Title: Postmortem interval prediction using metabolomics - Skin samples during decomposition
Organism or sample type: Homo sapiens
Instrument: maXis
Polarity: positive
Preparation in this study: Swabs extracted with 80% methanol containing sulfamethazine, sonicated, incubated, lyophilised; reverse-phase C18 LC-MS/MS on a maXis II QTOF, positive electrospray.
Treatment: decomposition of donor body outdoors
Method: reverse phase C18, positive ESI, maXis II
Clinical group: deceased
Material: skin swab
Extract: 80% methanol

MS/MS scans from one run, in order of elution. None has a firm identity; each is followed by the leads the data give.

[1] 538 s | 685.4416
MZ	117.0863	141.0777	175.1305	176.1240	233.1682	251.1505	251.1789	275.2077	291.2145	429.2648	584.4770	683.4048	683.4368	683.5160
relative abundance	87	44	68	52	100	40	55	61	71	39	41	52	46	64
Best ion formula, uncertain: C42H63NaO4P+. Another ion of the same compound would help confirm this.

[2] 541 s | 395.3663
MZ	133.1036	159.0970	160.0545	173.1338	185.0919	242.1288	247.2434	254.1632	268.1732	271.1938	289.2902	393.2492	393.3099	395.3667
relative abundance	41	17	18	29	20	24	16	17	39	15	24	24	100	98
Best ion formula, uncertain: C29H47+. This scan alone may not settle the call. Much of the strong signal is not assigned to this ion.

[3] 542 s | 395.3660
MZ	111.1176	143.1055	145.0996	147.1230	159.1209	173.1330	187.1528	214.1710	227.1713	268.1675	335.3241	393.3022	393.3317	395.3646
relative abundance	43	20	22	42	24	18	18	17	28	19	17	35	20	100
Best ion formula, uncertain: C29H47+. This scan alone may not settle the call. Much of the strong signal is not assigned to this ion.

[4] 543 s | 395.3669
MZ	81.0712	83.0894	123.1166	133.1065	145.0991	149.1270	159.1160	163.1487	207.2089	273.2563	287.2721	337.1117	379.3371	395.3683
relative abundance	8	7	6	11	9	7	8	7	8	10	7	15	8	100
Best ion formula, uncertain: C29H47+. This scan alone may not settle the call.

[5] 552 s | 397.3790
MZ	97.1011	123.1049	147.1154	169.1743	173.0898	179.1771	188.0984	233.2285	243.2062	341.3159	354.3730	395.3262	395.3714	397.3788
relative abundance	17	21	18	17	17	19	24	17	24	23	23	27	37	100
Precursor loses HNCO to 354.3730, C4H8 to 341.3159. Low-mass fragments fit 97.1011 C7H13+.

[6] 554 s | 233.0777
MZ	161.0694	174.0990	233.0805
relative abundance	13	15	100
Ion formula C11H14NaO4+; adduct and structure open. Another ion of the same compound would help confirm this.

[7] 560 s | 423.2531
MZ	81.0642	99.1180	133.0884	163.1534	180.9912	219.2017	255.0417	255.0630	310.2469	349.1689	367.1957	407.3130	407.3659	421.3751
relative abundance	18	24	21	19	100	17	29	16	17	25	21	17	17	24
Best ion formula, uncertain: C20H40O7P+. This scan alone may not settle the call. Much of the strong signal is not assigned to this ion.

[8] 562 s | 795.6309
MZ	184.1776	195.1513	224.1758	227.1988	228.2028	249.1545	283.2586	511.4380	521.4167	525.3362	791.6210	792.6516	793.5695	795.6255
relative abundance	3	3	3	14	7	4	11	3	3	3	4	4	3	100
Best ion formula, uncertain: C45H88NaO9+. Another ion of the same compound would help confirm this.

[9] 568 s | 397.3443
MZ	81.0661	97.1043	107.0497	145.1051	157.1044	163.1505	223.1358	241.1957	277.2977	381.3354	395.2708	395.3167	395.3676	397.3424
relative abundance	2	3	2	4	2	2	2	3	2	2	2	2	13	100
Best ion formula, uncertain: C28H45O+. This scan alone may not settle the call.

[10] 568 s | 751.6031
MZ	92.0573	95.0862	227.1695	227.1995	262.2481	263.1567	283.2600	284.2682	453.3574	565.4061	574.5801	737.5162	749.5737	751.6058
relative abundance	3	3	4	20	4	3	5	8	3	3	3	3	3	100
Low-mass fragments fit 95.0862 C7H11+.

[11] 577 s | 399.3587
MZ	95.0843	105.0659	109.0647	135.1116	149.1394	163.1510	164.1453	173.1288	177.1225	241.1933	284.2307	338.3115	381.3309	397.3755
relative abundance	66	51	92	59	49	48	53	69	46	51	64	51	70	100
Low-mass fragments fit 164.1453 C11H18N+, 149.1394 C5H17N4O+, 135.1116 C5H15N2O2+.

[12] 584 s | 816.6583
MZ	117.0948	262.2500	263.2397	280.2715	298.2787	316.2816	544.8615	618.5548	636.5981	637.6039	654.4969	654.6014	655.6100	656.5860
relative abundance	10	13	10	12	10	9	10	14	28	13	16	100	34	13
A weak lead: HexCer 40:1;O4, C46H89NO10, [M+H]+. Confidence 0.66.
Fragment ions: 263.2397 = C18H31O+ | 316.2816 = C18H38NO3+ | 636.5981 = C40H78NO4+ | 654.6014 = C40H80NO5+ | 656.5860 = C39H78NO6+

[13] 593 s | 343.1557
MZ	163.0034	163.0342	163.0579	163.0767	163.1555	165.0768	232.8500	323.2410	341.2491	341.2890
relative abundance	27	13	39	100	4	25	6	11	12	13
Likely Di(propylene glycol) dibenzoate, CC(COCC(C)OC(=O)c1ccccc1)OC(=O)c1ccccc1 (C20H22O5, [M+H]+). This scan alone may not settle the call. Confidence 0.77.
Possible structures for C20H22O5 [M+H]+ (probability): Di(propylene glycol) dibenzoate, CC(COCC(C)OC(=O)c1ccccc1)OC(=O)c1ccccc1 0.77 | other 0.23
Fragment ions: 163.0767 = C10H11O2+ from *CC(C)OC(=O)c1ccccc1 | 165.0768 = C6H13O5+

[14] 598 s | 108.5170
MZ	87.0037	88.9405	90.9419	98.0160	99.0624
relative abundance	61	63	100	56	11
Reads as inorganic or metal-containing ion. This scan alone may not settle the call. Confidence 0.78.
